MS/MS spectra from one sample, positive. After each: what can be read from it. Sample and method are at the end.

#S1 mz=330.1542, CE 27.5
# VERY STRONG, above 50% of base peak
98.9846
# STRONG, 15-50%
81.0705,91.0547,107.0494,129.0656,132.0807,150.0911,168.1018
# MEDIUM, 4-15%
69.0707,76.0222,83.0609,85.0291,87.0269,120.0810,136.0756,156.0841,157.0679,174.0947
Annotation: Tentative composition C15H24NO7+. Some main peaks are unassigned, so the spectrum may be mixed.

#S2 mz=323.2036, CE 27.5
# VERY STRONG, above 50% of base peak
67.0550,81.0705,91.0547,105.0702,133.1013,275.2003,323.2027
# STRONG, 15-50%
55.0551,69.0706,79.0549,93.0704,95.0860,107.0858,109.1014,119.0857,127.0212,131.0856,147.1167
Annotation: Tentative composition C19H31O2S+. Confidence 0.53.

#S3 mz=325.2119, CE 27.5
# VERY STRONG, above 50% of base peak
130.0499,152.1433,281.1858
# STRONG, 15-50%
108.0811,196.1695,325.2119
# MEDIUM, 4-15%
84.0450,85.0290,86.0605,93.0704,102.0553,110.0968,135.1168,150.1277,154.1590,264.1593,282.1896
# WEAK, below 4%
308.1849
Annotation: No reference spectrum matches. Formula: undetermined. Neutral losses: C5H7NO3 to 196.1695. Fragments with one fitting formula: 152.1433 C10H18N+, 130.0499 C5H8NO3+, 108.0811 C7H10N+.

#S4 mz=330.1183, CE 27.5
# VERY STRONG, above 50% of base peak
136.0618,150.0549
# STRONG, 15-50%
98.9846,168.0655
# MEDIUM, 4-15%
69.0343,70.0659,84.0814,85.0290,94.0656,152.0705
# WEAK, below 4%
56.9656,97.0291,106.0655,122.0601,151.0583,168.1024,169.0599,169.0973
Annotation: Tentative composition C14H20NO8+. This spectrum alone may not be enough to confirm it.

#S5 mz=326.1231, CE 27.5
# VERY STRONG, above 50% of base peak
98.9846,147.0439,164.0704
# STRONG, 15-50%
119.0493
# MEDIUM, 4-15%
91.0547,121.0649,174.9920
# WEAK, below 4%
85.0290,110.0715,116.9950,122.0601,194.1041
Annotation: Ion C15H20NO7+, likely [M+H]+ of C15H19NO7; structure open. Confidence 0.87.

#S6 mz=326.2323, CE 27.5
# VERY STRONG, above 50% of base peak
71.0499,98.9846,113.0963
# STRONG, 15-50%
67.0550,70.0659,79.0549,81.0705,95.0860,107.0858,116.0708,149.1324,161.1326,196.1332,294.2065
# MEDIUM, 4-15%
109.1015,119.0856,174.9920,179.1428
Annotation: Ion C18H32NO4+, likely [M+H]+ of C18H31NO4; structure open. Confidence 0.84.

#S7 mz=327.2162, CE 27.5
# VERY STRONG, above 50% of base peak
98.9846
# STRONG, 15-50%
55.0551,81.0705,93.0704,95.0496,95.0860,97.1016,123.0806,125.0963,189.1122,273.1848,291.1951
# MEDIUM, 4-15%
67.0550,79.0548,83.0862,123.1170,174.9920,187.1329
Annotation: Ion C18H31O5+, likely [M+H]+ of C18H30O5; structure open. Confidence 0.75.

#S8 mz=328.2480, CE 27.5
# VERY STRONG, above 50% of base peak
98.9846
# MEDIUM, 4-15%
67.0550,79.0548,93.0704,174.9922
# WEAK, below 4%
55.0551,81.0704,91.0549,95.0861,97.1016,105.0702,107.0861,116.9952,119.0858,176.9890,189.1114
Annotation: Ion C18H34NO4+, likely [M+NH4]+ of C18H30O4; structure open. Some main peaks are unassigned, so the spectrum may be mixed.

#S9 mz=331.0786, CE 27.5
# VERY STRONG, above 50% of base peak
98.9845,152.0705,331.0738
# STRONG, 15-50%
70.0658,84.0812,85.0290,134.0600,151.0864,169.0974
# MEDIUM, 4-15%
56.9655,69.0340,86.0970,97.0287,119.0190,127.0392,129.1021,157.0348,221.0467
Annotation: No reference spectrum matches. Formula: undetermined. Fragments with one fitting formula: 169.0974 C8H13N2O2+, 152.0705 C8H10NO2+, 85.0290 C4H5O2+.

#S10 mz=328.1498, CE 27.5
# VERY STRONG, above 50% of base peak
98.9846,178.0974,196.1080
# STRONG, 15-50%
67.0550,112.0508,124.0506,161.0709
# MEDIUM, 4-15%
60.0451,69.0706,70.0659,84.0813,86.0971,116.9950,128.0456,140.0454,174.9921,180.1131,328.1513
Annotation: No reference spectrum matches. Formula: undetermined. Neutral losses: C5H8O4 to 196.1080. Fragments with one fitting formula: 161.0709 C9H9N2O+, 124.0506 C5H6N3O+, 112.0508 C4H6N3O+.

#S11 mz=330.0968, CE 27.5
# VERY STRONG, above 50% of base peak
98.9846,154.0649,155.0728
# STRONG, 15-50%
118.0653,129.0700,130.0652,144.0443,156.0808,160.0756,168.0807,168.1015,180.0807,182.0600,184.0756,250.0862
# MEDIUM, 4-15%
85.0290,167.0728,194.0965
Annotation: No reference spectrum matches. Formula: undetermined. Neutral losses: C6H8O6 to 154.0649. Fragments with one fitting formula: 156.0808 C11H10N+, 130.0652 C9H8N+, 118.0653 C8H8N+. Commonly read as 130.0652 (indole methylene), though other structures fit.

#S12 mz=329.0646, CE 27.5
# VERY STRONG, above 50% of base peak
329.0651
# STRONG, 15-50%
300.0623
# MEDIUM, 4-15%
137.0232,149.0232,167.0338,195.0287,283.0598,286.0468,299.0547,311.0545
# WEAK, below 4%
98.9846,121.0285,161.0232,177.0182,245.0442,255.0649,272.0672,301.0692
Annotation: Ion C17H13O7+, likely [M+H]+ of C17H12O7; structure open. Confidence 0.96.

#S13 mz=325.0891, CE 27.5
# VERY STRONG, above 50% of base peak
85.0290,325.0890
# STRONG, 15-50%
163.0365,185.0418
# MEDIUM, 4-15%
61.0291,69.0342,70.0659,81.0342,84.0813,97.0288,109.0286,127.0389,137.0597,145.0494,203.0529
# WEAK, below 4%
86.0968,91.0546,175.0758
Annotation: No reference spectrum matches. Formula: undetermined. Neutral losses: C6H10O5 to 163.0365. Fragments with one fitting formula: 127.0389 C6H7O3+, 97.0288 C5H5O2+, 85.0290 C4H5O2+.

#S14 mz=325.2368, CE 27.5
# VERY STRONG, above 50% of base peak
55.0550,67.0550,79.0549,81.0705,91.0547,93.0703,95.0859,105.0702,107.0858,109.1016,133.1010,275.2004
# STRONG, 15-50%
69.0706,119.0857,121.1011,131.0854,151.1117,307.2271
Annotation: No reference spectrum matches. Formula: undetermined. Neutral losses: H2O to 307.2271. Fragments with one fitting formula: 105.0702 C8H9+, 91.0547 C7H7+, 81.0705 C6H9+. Commonly read as 91.0547 (benzyl or tropylium), though other structures fit.

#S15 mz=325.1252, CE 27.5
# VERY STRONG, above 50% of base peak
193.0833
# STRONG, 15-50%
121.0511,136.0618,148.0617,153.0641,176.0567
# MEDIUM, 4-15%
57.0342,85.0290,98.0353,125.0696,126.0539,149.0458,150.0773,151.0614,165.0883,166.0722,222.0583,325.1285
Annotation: Ion C12H17N6O5+, likely [M+H]+ of C12H16N6O5; structure open. Confidence 0.84.

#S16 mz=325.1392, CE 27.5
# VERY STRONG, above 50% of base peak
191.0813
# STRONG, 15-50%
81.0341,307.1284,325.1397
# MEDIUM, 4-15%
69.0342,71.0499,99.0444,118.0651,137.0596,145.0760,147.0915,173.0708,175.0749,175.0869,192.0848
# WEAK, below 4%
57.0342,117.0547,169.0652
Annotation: Likely Quinoxalinedione + 2Methyl +, Cc1cc2[nH]c(=O)c(=O)n(CC(O)C(O)C(O)CO)c2cc1C (C15H20N2O6, [M+H]+). Class: Diazanaphthalenes. Confidence 0.82.
Candidates for C15H20N2O6 [M+H]+, with the chance of each: 82% Quinoxalinedione + 2Methyl +, Cc1cc2[nH]c(=O)c(=O)n(CC(O)C(O)C(O)CO)c2cc1C; 18% not listed

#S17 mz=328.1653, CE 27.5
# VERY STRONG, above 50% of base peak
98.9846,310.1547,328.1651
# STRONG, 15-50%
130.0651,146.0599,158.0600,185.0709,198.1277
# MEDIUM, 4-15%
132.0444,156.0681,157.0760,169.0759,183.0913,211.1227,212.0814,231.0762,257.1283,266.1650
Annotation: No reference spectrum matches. Formula: undetermined. Neutral losses: H2O to 310.1547. Fragments with one fitting formula: 158.0600 C10H8NO+, 146.0599 C9H8NO+, 130.0651 C9H8N+. Commonly read as 130.0651 (indole methylene), though other structures fit.

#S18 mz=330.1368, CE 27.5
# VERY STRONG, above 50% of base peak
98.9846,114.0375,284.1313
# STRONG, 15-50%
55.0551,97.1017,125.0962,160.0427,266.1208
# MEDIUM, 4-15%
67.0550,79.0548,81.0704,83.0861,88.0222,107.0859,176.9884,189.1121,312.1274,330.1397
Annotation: Tentative composition C15H24NO5S+. Confidence 0.57.

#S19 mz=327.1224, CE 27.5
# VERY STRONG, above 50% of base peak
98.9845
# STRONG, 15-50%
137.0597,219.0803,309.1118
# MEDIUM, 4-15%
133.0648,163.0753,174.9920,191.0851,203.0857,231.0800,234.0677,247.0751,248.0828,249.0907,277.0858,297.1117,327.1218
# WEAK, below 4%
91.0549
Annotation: Tentative composition C19H19O5+. Some main peaks are unassigned, so the spectrum may be mixed.

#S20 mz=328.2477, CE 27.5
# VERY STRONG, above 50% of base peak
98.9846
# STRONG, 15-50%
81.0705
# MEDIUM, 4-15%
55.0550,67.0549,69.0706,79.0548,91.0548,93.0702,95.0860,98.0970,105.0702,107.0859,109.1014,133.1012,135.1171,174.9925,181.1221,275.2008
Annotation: Ion C18H34NO4+, likely [M+NH4]+ of C18H30O4; structure open. Some main peaks are unassigned, so the spectrum may be mixed.

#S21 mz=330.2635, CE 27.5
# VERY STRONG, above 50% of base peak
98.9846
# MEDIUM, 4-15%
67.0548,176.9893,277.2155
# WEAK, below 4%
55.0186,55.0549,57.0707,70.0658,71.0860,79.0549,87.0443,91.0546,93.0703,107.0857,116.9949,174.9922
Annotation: Ion C18H36NO4+, likely [M+NH4]+ of C18H32O4; structure open. Some main peaks are unassigned, so the spectrum may be mixed.

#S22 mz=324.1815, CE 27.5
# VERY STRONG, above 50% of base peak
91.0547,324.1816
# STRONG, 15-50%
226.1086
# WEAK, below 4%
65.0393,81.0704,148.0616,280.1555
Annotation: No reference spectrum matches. Formula: undetermined. Fragments with one fitting formula: 91.0547 C7H7+. Commonly read as 91.0547 (benzyl or tropylium), though other structures fit.

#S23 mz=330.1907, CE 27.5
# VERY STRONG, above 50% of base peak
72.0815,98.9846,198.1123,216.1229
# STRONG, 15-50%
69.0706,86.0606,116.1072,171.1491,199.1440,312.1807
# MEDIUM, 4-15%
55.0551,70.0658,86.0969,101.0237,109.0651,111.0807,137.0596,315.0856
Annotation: Ion C16H28NO6+, likely [M+H]+ of C16H27NO6; structure open. Confidence 0.74.

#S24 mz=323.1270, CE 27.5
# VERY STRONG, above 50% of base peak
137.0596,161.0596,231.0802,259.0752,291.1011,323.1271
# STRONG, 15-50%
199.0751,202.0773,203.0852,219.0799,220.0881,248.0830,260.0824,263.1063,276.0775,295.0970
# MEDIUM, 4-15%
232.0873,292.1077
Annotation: Ion formula C20H19O4+; adduct and structure open. Confidence 1.00.

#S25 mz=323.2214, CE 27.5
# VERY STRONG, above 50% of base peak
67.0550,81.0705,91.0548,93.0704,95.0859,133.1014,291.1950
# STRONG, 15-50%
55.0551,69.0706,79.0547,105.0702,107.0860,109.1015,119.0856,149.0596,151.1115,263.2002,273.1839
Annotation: Tentatively the lipid FA 18:4;O2 methyl ester (C19H30O4, [M+H]+). Confidence 0.51.

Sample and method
Species named by the depositors: Passiflora edulis
Acquired on: Q Exactive
Study: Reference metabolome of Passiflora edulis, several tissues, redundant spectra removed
